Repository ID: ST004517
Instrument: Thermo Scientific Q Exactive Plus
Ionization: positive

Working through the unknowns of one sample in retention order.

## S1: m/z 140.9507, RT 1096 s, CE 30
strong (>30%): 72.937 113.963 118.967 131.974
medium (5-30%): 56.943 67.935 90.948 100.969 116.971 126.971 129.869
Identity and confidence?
Reads as inorganic or metal-containing ion. (p = 0.80) The spectrum may be mixed.

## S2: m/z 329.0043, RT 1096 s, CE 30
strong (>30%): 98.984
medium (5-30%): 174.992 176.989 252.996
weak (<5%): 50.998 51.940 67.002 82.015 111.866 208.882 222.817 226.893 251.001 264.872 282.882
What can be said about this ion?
Ion formula probably C9H19Cl3O4P+. The selected precursor is its M+2 isotope peak. (p = 0.74)

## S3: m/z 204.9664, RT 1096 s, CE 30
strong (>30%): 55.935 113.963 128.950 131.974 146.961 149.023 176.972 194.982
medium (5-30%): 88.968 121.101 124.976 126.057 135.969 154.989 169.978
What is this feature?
Reads as inorganic or metal-containing ion. (p = 0.80)

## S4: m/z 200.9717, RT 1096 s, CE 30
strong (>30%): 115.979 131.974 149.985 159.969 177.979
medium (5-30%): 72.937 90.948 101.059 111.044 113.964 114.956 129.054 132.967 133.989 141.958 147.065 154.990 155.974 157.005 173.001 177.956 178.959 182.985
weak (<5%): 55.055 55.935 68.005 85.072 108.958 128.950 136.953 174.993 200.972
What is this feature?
Reads as inorganic or metal-containing ion. (p = 0.80) The spectrum may be mixed.

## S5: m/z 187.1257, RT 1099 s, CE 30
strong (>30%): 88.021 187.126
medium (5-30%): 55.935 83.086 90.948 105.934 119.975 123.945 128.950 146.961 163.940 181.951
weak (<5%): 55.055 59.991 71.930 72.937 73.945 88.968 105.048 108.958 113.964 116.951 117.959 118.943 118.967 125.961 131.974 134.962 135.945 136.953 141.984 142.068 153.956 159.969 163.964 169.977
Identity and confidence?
Tentatively 3-cyclohexyl-1,1-dimethylthiourea, CN(C)C(=S)NC1CCCCC1 or a related isomer (C9H18N2S, [M+H]+). (p = 0.52).
Structure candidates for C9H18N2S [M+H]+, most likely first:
- 3-cyclohexyl-1,1-dimethylthiourea, CN(C)C(=S)NC1CCCCC1, p=34%
- not listed, p=66%
Peaks:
- 187.126 C9H19N2S+ (precursor)
- 105.048 C3H9N2S+ (C6H10 lost)
- 88.021 C3H6NS+ (C6H13N lost)
- 83.086 C6H11+

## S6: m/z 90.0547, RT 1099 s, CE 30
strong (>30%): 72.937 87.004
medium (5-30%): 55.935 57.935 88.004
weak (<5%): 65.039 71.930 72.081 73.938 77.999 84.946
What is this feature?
The ion is C3H8NO2+. Much of the strong signal is not assigned to this ion. The spectrum may be mixed.

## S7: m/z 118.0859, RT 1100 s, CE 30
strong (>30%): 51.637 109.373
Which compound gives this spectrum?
The ion is C5H12NO2+. A better scan would help confirm this. Much of the strong signal is not assigned to this ion.

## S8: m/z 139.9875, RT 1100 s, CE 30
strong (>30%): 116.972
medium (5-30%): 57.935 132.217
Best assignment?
Reads as inorganic or metal-containing ion. A better scan would help confirm this. (p = 0.78)

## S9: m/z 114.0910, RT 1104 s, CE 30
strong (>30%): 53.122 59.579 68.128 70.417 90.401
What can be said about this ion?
Ion formula probably C6H12NO+. This ion alone may not settle the call. Much of the strong signal is not assigned to this ion. The spectrum may be mixed.

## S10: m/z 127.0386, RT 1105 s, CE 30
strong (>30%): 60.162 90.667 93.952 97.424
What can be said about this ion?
Ion formula probably C6H7O3+. This ion alone may not settle the call. Much of the strong signal is not assigned to this ion.

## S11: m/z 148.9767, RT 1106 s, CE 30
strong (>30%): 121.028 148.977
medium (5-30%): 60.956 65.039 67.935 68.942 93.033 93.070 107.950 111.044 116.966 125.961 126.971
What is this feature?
Reads as inorganic or metal-containing ion. A better scan would help confirm this. (p = 0.78) The spectrum may be mixed.

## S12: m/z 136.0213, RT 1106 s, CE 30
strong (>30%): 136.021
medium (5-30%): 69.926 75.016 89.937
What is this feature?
Ion formula probably C7H6NS+.

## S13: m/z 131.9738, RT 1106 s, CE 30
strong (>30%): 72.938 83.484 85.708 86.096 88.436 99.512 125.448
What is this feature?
Reads as inorganic or metal-containing ion. A better scan would help confirm this. (p = 0.78) The spectrum may be mixed.

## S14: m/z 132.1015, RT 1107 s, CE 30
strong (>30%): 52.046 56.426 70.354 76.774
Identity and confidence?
Ion formula probably C6H14NO2+. A better scan would help confirm this. Much of the strong signal is not assigned to this ion.

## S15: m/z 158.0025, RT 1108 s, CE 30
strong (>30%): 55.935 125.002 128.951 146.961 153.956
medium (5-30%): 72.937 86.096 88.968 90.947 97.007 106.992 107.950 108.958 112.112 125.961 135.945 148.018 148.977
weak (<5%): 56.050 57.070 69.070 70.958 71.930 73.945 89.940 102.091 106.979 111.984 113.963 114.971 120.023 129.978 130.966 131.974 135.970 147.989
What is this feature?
Reads as inorganic or metal-containing ion. (p = 0.80) The spectrum may be mixed.

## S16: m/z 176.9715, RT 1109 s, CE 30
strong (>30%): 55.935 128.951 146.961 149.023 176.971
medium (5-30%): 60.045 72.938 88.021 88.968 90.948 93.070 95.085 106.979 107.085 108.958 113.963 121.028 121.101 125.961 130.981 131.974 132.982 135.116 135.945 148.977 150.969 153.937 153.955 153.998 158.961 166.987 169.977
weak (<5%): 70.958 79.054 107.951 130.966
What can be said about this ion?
Reads as inorganic or metal-containing ion. (p = 0.80)
